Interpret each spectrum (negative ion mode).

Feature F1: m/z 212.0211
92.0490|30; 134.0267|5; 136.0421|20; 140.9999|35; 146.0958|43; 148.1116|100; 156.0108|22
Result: Unknown. The spectrum may be mixed. RT 344 s. Energy setting: 30.

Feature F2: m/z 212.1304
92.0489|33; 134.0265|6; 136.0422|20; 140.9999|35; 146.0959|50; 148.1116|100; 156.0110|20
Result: No confident match or formula. RT 350 s. Energy setting: 30.

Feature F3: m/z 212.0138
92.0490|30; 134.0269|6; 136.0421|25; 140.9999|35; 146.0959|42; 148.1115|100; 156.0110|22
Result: Not annotated. The spectrum may be mixed. RT 348 s. Energy setting: 30.

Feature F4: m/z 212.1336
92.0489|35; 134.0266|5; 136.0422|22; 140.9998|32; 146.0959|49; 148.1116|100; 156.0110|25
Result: Unassigned. The spectrum may be mixed. RT 350 s. Energy setting: 30.

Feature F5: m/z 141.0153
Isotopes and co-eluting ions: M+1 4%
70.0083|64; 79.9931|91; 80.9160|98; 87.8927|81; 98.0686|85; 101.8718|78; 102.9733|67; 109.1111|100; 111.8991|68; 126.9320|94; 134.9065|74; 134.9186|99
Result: Reads as inorganic or metal-containing ion. (p = 0.65). RT 349 s. Energy setting: 30.

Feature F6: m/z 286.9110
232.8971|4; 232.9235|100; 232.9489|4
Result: Candidate ion formulas, none certain: C10H5BrClO3- 0.50. The first would be C10H6BrClO3 as [M-H]-. RT 345 s. Energy setting: 30.

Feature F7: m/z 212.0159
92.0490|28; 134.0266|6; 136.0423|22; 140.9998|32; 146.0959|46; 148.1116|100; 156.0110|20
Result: Unassigned. The spectrum may be mixed. RT 345 s. Energy setting: 30.

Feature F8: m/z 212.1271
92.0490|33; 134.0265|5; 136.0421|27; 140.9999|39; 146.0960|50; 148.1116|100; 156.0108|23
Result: Neutral losses: CH2O2 + H2O to 148.1116. The spectrum may be mixed. RT 350 s. Energy setting: 30.

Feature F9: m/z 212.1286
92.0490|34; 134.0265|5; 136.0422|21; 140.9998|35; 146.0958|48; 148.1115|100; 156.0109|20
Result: Neutral losses: CH2O2 + H2O to 148.1115. The spectrum may be mixed. RT 347 s. Energy setting: 30.

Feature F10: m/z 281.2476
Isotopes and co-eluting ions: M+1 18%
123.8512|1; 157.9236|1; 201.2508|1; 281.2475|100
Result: Composition C18H33O2-; not identified further. RT 344 s. Energy setting: 30.

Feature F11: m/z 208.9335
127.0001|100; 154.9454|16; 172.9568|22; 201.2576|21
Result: Reads as inorganic or metal-containing ion. A better scan would help confirm this. (p = 0.78). RT 350 s. Energy setting: 30.

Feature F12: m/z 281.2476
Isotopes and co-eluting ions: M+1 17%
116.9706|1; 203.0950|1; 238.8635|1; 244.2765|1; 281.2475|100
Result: Composition C18H33O2-; not identified further. RT 349 s. Energy setting: 30.

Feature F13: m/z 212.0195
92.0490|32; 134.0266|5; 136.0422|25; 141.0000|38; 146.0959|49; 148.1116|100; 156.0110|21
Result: No annotation. The spectrum may be mixed. RT 347 s. Energy setting: 30.

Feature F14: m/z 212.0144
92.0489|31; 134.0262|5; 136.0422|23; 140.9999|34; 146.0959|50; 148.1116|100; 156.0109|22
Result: Unknown. The spectrum may be mixed. RT 349 s. Energy setting: 30.

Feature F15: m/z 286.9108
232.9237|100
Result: Reads as inorganic or metal-containing ion. A better scan would help confirm this. (p = 0.78). RT 347 s. Energy setting: 30.

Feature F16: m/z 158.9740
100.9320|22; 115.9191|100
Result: Reads as inorganic or metal-containing ion. (p = 0.80). RT 348 s. Energy setting: 30.

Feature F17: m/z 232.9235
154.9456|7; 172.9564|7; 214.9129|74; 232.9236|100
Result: Reads as inorganic or metal-containing ion. (p = 0.80). RT 348 s. Energy setting: 30.

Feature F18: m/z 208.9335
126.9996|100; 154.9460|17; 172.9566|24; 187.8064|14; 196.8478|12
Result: Reads as inorganic or metal-containing ion. (p = 0.65). RT 344 s. Energy setting: 30.

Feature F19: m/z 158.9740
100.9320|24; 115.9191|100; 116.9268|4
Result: Reads as inorganic or metal-containing ion. (p = 0.80). RT 344 s. Energy setting: 30.

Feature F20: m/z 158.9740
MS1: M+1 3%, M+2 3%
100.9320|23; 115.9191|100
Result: Reads as inorganic or metal-containing ion. (p = 0.80). RT 346 s. Energy setting: 30.

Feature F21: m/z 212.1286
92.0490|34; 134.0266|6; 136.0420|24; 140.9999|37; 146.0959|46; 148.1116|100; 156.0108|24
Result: Neutral losses: CH2O2 + H2O to 148.1116. The spectrum may be mixed. RT 346 s. Energy setting: 30.

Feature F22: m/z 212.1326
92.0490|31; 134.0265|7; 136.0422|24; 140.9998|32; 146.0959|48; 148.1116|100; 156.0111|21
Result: No confident match or formula. The spectrum may be mixed. RT 346 s. Energy setting: 30.

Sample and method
Source: Homo sapiens
Acquired on: Thermo Q Exactive Plus Orbitrap
Sample metadata: material: jejunum lumen supernatant; time: time point 9; method: CSH, negative mode; factor: Time point 9
Study: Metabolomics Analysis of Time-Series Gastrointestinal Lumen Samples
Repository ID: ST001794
